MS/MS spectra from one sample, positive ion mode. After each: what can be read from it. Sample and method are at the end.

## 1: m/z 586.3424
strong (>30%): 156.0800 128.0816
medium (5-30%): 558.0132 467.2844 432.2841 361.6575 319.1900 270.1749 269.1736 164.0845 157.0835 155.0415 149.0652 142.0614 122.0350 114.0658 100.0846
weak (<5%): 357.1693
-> Small ions: 142.0614 C5H8N3O2+, 128.0816 C5H10N3O+, 122.0350 C5H4N3O+, 114.0658 C4H8N3O+. tR 2.3 min.

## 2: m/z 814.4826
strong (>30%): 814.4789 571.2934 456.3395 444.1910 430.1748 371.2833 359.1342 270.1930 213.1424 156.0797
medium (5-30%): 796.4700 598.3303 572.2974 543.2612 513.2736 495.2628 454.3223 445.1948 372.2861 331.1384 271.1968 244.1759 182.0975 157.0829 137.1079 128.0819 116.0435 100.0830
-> Neutral losses: H2O to 796.4700. Small ions: 137.1079 C8H13N2+, 128.0819 C5H10N3O+. tR 3.1 min.

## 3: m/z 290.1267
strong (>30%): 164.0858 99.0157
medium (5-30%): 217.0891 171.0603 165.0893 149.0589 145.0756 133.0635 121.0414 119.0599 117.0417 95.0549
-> Small ions: 145.0756 C9H9N2+, 119.0599 C7H7N2+. tR 2.0 min.

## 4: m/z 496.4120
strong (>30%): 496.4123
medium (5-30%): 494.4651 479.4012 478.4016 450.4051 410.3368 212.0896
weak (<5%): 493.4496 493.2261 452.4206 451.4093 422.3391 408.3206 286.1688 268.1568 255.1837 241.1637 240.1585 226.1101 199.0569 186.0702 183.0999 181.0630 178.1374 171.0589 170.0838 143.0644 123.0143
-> Tentative composition C28H54N3O4+. tR 7.5 min.

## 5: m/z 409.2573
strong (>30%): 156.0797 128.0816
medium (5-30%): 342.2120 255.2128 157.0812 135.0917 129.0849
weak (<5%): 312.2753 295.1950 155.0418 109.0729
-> Small ions: 135.0917 C8H11N2+, 128.0816 C5H10N3O+. tR 2.8 min.

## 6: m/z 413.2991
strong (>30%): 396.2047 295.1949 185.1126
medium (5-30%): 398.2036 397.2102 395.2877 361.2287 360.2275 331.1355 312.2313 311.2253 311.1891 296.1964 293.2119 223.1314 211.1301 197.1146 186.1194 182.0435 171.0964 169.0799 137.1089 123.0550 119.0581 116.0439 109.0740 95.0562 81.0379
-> Neutral losses: H2O to 395.2877. Small ions: 123.0550 C6H7N2O+. tR 3.0 min.

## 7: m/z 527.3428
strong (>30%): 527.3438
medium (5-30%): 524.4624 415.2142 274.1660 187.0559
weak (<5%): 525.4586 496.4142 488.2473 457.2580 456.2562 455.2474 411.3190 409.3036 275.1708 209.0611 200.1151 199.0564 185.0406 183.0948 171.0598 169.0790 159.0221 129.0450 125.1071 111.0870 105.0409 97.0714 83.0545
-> Small ions: 129.0450 C8H5N2+, 125.1071 C7H13N2+. tR 7.4 min.

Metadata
Organism: Moorena bouillonii
Acquired on: impact HD
Setting: Guam
Shrimp association: shrimp
Latitude and longitude as deposited: 13.44 N, 144.64 E
Extract: dichloromethane-methanol (2:1)
Material: cyanobacterial biomass
Title: Moorena bouillonii extracts
Accession: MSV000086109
